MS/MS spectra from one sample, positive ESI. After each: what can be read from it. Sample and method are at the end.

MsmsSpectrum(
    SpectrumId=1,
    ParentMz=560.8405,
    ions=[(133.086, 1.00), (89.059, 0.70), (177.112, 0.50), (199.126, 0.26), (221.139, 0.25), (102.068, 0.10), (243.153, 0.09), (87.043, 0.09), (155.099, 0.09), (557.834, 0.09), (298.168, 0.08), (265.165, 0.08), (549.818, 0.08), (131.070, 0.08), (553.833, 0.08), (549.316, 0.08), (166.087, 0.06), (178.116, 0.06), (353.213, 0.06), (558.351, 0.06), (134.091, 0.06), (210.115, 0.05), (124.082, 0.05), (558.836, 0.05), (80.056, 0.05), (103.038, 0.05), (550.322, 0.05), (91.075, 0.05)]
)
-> Low-mass fragments fit 89.059 C4H9O2+, 87.043 C4H7O2+. Often a marker: 89.059 (polyethylene glycol unit); isomers are possible. No confident formula. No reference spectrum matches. RT = 216 s

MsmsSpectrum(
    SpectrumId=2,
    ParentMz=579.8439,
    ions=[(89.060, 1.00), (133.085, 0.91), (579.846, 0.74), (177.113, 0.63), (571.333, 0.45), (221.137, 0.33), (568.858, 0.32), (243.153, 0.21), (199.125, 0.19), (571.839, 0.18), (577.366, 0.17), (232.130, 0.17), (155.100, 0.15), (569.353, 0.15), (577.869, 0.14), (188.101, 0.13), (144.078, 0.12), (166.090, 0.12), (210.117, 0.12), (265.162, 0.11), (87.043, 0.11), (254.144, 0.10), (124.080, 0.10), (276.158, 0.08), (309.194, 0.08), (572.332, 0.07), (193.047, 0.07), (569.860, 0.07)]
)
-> Low-mass fragments fit 89.060 C4H9O2+, 87.043 C4H7O2+. Often a marker: 89.060 (polyethylene glycol unit); isomers are possible. No confident formula. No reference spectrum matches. RT = 217 s

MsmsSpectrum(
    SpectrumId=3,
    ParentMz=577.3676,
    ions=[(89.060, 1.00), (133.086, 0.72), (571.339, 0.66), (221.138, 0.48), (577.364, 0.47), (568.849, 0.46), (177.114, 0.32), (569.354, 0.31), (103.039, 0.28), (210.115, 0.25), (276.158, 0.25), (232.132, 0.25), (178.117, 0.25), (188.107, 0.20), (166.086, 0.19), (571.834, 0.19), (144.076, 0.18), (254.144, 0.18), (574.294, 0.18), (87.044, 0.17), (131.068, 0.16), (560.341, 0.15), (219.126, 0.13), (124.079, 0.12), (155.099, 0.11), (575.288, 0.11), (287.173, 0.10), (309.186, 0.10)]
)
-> Mass differences fit NH3 to 560.341. Low-mass fragments fit 144.076 C5H10N3O2+, 103.039 C4H7O3+, 89.060 C4H9O2+, 87.044 C4H7O2+. Often a marker: 89.060 (polyethylene glycol unit); isomers are possible. No confident formula. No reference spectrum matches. RT = 218 s

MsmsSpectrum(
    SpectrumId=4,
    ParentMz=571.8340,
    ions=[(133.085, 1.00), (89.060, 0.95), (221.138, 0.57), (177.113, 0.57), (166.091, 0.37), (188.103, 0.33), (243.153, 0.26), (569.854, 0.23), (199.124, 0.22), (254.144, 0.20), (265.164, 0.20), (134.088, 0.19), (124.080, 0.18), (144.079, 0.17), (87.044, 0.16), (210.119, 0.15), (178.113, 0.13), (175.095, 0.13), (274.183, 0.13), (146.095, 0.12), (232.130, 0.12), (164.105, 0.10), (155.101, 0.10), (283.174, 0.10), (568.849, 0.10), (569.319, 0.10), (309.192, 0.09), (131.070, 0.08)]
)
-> Low-mass fragments fit 131.070 C6H11O3+, 89.060 C4H9O2+, 87.044 C4H7O2+. Often a marker: 89.060 (polyethylene glycol unit); isomers are possible. No confident formula. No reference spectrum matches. RT = 218 s

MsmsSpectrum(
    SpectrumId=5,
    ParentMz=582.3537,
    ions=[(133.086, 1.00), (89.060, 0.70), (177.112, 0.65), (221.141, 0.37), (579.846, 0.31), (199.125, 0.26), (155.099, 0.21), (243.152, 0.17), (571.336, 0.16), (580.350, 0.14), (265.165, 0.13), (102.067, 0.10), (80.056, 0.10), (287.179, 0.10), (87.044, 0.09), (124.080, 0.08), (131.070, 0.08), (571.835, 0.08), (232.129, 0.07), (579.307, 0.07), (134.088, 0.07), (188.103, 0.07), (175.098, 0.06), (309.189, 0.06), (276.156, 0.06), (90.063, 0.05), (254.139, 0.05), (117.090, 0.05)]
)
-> Low-mass fragments fit 89.060 C4H9O2+, 87.044 C4H7O2+. Often a marker: 89.060 (polyethylene glycol unit); isomers are possible. No confident formula. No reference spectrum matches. RT = 218 s

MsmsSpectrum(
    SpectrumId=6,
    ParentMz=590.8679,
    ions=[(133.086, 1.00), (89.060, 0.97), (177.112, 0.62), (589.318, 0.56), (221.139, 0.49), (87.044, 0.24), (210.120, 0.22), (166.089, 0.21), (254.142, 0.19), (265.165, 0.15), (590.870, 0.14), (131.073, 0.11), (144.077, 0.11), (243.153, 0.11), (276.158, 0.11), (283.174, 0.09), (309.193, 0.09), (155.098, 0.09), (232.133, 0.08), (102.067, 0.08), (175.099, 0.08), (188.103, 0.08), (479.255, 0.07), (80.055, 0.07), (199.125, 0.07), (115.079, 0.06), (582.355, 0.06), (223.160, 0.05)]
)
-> Low-mass fragments fit 89.060 C4H9O2+, 87.044 C4H7O2+. Often a marker: 89.060 (polyethylene glycol unit); isomers are possible. No confident formula. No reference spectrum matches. RT = 218 s

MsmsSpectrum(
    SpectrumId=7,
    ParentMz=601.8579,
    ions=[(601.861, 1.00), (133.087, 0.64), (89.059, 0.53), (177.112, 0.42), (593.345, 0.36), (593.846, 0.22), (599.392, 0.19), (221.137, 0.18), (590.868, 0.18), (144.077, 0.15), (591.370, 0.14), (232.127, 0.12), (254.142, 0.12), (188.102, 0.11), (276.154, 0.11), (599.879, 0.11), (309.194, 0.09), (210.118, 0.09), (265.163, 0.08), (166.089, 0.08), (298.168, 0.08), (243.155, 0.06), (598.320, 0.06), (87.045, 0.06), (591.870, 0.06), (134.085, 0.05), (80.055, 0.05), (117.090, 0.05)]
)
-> Low-mass fragments fit 89.059 C4H9O2+. Often a marker: 89.059 (polyethylene glycol unit); isomers are possible. No confident formula. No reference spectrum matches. RT = 218 s

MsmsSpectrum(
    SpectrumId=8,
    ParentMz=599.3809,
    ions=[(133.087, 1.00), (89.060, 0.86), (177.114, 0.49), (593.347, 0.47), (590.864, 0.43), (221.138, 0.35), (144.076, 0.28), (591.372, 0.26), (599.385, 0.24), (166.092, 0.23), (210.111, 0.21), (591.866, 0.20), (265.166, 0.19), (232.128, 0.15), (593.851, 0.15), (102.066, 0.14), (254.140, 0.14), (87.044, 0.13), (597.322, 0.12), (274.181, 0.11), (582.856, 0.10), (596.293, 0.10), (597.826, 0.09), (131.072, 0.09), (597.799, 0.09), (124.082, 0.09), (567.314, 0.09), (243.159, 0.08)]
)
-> Low-mass fragments fit 102.066 C3H8N3O+, 89.060 C4H9O2+, 87.044 C4H7O2+. Often a marker: 89.060 (polyethylene glycol unit); isomers are possible. No confident formula. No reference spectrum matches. RT = 219 s

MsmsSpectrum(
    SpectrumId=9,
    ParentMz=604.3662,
    ions=[(133.086, 1.00), (177.113, 0.95), (89.059, 0.87, "C4H9O2+"), (601.860, 0.46), (221.139, 0.45, "C10H21O5+"), (199.125, 0.27), (602.364, 0.24), (265.165, 0.23, "C12H25O6+"), (243.151, 0.16), (155.099, 0.16), (593.854, 0.14), (593.339, 0.13), (87.045, 0.12), (124.082, 0.11), (102.069, 0.10), (166.089, 0.10), (144.078, 0.09), (117.093, 0.09), (309.193, 0.09), (146.092, 0.08), (210.117, 0.08), (601.340, 0.08), (131.071, 0.08, "C6H11O3+"), (232.129, 0.07), (287.180, 0.07, "C22H23+"), (161.119, 0.07), (188.104, 0.07), (134.089, 0.06)]
)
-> Ion formula C30H54NO11+; adduct and structure open. A better scan would help confirm this. (p = 0.94). RT = 220 s

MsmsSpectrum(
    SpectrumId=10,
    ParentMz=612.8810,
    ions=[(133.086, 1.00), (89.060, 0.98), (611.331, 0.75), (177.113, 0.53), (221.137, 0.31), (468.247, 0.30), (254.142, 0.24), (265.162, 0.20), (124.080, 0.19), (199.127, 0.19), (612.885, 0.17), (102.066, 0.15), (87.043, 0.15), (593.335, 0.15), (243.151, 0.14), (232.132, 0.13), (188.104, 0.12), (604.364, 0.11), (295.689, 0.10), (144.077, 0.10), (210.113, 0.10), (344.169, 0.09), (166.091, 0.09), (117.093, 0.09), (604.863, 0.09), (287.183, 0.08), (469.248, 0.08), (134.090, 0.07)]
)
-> Low-mass fragments fit 102.066 C3H8N3O+, 89.060 C4H9O2+, 87.043 C4H7O2+. Often a marker: 89.060 (polyethylene glycol unit); isomers are possible. No confident formula. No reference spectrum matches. RT = 221 s

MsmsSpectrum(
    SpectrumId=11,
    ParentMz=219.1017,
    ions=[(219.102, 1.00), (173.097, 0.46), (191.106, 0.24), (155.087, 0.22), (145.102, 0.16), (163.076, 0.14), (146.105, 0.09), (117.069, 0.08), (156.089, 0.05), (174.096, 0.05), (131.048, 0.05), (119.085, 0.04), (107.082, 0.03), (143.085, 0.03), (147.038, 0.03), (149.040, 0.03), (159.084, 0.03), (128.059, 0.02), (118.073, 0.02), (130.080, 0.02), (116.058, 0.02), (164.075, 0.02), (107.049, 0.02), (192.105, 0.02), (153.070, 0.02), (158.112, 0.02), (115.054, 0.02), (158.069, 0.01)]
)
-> Ion formula C13H15O3+; adduct and structure open. A better scan would help confirm this. RT = 221 s

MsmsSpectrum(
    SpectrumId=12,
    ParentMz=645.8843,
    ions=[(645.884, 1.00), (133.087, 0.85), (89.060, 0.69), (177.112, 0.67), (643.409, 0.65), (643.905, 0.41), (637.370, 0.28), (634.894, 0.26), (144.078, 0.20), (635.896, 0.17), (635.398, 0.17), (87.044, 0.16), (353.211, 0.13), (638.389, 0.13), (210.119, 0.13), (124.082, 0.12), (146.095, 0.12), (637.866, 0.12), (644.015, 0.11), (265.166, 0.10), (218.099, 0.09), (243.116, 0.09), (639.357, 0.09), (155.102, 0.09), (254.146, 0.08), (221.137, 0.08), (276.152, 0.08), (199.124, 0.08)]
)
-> Low-mass fragments fit 89.060 C4H9O2+, 87.044 C4H7O2+. Often a marker: 89.060 (polyethylene glycol unit); isomers are possible. No confident formula. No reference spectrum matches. RT = 222 s

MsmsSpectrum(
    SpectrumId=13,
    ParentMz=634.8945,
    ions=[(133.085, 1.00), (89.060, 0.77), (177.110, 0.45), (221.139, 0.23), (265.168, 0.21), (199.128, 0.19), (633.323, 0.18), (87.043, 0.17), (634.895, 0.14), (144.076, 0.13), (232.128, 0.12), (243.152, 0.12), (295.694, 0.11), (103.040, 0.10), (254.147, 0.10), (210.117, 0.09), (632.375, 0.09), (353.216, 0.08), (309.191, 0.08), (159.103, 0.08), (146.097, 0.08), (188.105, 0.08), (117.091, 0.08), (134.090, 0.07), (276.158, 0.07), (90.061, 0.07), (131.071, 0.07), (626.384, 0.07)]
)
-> Low-mass fragments fit 144.076 C5H10N3O2+, 131.071 C6H11O3+, 117.091 C6H13O2+, 89.060 C4H9O2+, 87.043 C4H7O2+. Often a marker: 89.060 (polyethylene glycol unit); isomers are possible. No confident formula. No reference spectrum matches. RT = 223 s

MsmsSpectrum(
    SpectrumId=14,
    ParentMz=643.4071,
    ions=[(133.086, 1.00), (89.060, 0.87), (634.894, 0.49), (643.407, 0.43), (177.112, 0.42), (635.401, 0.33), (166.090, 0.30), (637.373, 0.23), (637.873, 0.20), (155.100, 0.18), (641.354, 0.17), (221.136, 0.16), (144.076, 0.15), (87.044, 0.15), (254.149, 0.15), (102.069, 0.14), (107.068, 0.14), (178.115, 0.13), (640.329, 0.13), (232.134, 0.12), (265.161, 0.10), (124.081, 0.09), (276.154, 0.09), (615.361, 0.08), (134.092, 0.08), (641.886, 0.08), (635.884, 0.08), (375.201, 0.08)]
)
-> Best ion formula, uncertain: C34H59O11+. A better scan would help confirm this. RT = 223 s

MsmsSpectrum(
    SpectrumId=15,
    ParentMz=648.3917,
    ions=[(133.086, 1.00), (89.059, 0.73, "C4H9O2+"), (645.888, 0.70), (177.111, 0.58), (646.391, 0.48), (221.138, 0.37, "C10H21O5+"), (637.376, 0.26), (265.167, 0.22, "C15H23NO3+•"), (199.130, 0.20), (243.153, 0.16), (637.868, 0.15), (131.072, 0.14, "C9H9N+•"), (646.885, 0.14), (188.104, 0.13), (146.093, 0.10), (287.174, 0.09), (144.077, 0.09), (166.090, 0.09), (155.099, 0.09), (178.116, 0.09), (645.351, 0.08), (638.382, 0.08), (641.883, 0.08), (161.118, 0.08, "C8H17O3+"), (210.115, 0.07), (117.094, 0.07), (309.192, 0.07), (276.153, 0.07)]
)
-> Best ion formula, uncertain: C32H58NO12+. A better scan would help confirm this. (p = 0.79). RT = 223 s

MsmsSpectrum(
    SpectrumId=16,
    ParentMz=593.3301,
    ions=[(344.172, 1.00, "C19H24N2O4+•"), (593.335, 0.84, "C33H45N4O6+ precursor"), (343.166, 0.75, "C19H23N2O4+"), (345.177, 0.24), (285.159, 0.22, "C17H21N2O2+"), (470.262, 0.18, "C26H36N3O5+ (C7H9NO lost)"), (591.317, 0.17), (468.248, 0.13, "C26H34N3O5+ (C7H11NO lost)"), (469.255, 0.13, "C26H35N3O5+•"), (225.140, 0.04), (271.143, 0.04, "C16H19N2O2+"), (346.182, 0.04), (211.126, 0.04), (212.130, 0.04), (270.139, 0.03), (343.108, 0.03), (471.272, 0.03), (226.144, 0.03), (284.150, 0.03), (166.084, 0.03), (283.152, 0.03), (466.230, 0.03), (272.151, 0.03), (269.133, 0.02), (344.130, 0.02), (126.092, 0.02), (590.330, 0.02), (167.093, 0.02)]
)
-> Ion C33H45N4O6+, likely [M+H]+ of C33H44N4O6; structure open. Likely class: Tetrapyrroles and derivatives. (p = 0.85). RT = 224 s.
Candidates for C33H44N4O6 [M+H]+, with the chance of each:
  CCC1=C(C)C(=O)NC1CC1=NC(=Cc2[nH]c(CC3NC(=O)C(CC)C3C)c(C)c2CCC(=O)O)C(CCC(=O)O)=C1C (in silico), p=12%
  CCC=C(C)C(Cc1[nH]c(C=C2N=C(CC3NC(=O)C(C)=C3CC)C(C)=C2CCC(=O)O)c(CCC(=O)O)c1C)NC=O, p=4%
  something else, p=84%

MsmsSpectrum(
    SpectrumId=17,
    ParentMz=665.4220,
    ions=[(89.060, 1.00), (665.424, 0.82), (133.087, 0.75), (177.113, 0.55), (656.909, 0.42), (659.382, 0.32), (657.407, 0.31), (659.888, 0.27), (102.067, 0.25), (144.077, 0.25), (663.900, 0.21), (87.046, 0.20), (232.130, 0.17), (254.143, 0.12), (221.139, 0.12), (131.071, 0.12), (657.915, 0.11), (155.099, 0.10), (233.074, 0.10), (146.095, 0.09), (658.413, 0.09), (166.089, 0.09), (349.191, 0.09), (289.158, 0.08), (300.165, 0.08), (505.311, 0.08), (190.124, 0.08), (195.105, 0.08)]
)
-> Best ion formula, uncertain: C32H66KO11+. A better scan would help confirm this. RT = 224 s

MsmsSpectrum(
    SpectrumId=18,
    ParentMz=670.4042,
    ions=[(89.060, 1.00, "C4H9O2+"), (133.086, 0.73), (177.112, 0.67), (667.898, 0.63), (221.141, 0.53, "C13H19NO2+•"), (668.403, 0.37), (659.384, 0.26), (668.896, 0.26), (144.077, 0.23), (659.889, 0.21), (166.090, 0.21), (199.127, 0.19), (87.044, 0.18, "C4H7O2+"), (188.106, 0.15, "C12H14NO+"), (178.115, 0.15), (175.094, 0.14), (265.160, 0.14, "C19H21O+"), (243.152, 0.13), (441.270, 0.13, "C20H41O10+"), (309.191, 0.12, "C14H29O7+"), (117.088, 0.10), (287.181, 0.09, "C22H23+"), (210.120, 0.09), (251.147, 0.09), (222.145, 0.08), (131.076, 0.08), (668.334, 0.07), (134.092, 0.07)]
)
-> Best ion formula, uncertain: C31H60NO14+. A better scan would help confirm this. (p = 0.65). RT = 225 s

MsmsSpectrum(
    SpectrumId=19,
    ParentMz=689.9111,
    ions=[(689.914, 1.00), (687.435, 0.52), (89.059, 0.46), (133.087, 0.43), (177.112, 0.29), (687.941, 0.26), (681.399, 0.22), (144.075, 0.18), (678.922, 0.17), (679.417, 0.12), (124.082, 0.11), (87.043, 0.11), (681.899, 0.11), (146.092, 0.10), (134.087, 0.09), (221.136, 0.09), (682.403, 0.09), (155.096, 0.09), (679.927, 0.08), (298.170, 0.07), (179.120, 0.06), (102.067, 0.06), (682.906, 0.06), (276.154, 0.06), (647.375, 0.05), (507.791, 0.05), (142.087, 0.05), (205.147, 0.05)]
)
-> Low-mass fragments fit 146.092 C5H12N3O2+, 89.059 C4H9O2+, 87.043 C4H7O2+. Often a marker: 89.059 (polyethylene glycol unit); isomers are possible. No confident formula. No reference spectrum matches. RT = 226 s

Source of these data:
Sample origin: Homo sapiens
Acquired on: maXis impact HD
Preparation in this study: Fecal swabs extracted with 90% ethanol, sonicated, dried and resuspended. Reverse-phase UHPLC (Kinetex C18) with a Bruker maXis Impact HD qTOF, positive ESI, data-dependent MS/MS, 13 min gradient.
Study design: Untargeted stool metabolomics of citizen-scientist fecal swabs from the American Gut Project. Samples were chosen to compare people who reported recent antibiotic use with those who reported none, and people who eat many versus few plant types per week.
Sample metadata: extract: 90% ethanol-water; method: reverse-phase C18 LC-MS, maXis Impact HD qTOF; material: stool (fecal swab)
Dataset: American Gut Phase 1 - Metabolomics
Repository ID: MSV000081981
